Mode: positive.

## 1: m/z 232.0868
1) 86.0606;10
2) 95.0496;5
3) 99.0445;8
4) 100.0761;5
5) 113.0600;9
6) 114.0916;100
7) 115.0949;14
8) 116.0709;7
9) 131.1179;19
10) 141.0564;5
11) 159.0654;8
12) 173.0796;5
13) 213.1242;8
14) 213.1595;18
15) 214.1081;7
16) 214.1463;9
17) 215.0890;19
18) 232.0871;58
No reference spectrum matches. No confident formula. Small ions: 116.0709 C5H10NO2+, 114.0916 C6H12NO+, 113.0600 C6H9O2+, 99.0445 C5H7O2+, 86.0606 C4H8NO+. Elutes at 36 s.

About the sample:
Source given for the study: environmental samples
Acquired on: Q Exactive
Preparation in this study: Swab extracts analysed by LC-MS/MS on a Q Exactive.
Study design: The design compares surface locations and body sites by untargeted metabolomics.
Material: car surface swab
Title: MS Human habitat Group 3
Tags: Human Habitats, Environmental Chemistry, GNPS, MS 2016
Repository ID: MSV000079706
